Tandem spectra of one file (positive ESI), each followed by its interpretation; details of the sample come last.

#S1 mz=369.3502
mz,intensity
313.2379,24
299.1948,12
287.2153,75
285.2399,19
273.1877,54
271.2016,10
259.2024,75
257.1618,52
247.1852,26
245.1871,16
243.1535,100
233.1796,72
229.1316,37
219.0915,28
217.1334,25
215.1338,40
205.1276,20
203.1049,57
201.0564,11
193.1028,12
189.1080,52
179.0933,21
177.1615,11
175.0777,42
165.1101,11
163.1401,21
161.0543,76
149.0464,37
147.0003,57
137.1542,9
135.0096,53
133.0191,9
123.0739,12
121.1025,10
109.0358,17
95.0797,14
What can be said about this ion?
The ion is C27H45+. A better scan would help confirm this. Much of the strong signal is not assigned to this ion. Observed at 27.9 min.

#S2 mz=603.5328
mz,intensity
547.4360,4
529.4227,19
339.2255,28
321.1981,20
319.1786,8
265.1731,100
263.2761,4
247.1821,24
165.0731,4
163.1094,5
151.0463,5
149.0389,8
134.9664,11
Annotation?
Tentative composition C39H71O4+. A better scan would help confirm this. Much of the strong signal is not assigned to this ion. Observed at 28.1 min.

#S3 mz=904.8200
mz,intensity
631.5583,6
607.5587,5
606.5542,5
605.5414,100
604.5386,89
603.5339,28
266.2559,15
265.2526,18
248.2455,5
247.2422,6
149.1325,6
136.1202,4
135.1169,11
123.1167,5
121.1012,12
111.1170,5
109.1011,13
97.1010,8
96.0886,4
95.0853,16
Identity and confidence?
Tentative composition C57H108NO6+. The selected precursor is its M+2 isotope peak. Observed at 28.1 min.

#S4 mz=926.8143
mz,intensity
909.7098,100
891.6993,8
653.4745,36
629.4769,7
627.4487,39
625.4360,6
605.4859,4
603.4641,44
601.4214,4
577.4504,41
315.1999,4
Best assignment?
Tentative composition C59H108NO6+. Much of the strong signal is not assigned to this ion. Observed at 27.9 min.

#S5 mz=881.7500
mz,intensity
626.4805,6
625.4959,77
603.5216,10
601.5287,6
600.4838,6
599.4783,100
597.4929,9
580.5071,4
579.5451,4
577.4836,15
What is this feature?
Tentative composition C55H102NaO6+. A better scan would help confirm this. Much of the strong signal is not assigned to this ion. Observed at 28.1 min.

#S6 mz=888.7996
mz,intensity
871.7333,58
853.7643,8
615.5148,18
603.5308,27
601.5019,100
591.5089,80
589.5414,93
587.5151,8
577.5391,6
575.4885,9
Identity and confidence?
Tentative composition C56H106NO6+. Observed at 28.0 min.

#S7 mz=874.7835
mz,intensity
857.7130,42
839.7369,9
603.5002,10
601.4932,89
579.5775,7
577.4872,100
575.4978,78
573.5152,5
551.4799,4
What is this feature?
The ion is C55H104NO6+. A better scan would help confirm this. Observed at 27.8 min.

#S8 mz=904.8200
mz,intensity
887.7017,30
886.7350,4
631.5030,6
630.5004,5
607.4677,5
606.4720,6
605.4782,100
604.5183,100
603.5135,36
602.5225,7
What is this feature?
The ion is C57H108NO6+. The selected precursor is its M+2 isotope peak. Observed at 28.1 min.

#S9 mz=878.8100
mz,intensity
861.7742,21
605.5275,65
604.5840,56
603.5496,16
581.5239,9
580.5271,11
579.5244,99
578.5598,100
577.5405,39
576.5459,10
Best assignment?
Tentative composition C55H106NO6+. The selected precursor is its M+2 isotope peak. Observed at 28.2 min.

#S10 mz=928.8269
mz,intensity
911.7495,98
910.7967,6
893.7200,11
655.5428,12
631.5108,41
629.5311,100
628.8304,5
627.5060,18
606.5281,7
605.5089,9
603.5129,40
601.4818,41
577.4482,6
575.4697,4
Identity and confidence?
The ion is C59H110NO6+. A better scan would help confirm this. Much of the strong signal is not assigned to this ion. Observed at 28.1 min.

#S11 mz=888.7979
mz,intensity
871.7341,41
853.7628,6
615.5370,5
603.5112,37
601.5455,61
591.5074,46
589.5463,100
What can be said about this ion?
The ion is C56H106NO6+. A better scan would help confirm this. Observed at 27.8 min.

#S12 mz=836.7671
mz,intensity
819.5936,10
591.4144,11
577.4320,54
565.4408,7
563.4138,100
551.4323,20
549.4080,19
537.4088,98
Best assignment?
The ion is C52H102NO6+. A better scan would help confirm this. Much of the strong signal is not assigned to this ion. Observed at 27.8 min.

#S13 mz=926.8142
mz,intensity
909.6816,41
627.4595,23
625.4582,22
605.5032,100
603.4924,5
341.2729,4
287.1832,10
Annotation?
Tentative composition C59H108NO6+. Observed at 28.0 min.

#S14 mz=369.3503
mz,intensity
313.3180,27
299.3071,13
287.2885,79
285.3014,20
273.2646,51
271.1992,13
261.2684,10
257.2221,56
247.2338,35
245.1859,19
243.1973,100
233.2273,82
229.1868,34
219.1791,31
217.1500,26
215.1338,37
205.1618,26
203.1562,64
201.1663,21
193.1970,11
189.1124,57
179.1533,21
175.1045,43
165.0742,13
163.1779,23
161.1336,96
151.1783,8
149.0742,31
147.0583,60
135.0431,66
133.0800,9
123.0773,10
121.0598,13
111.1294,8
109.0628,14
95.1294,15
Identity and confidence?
Tentative composition C27H45+. A better scan would help confirm this. Much of the strong signal is not assigned to this ion. Observed at 28.0 min.

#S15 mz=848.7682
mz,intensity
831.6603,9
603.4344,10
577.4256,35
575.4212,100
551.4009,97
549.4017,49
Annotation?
Tentative composition C53H102NO6+. Much of the strong signal is not assigned to this ion. Observed at 27.8 min.

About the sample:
Species: Homo sapiens
Acquired on: LTQ Velos ETD
Clinical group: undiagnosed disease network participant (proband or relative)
Method: LC-MS/MS lipidomics, positive mode
Material: blood plasma
Project: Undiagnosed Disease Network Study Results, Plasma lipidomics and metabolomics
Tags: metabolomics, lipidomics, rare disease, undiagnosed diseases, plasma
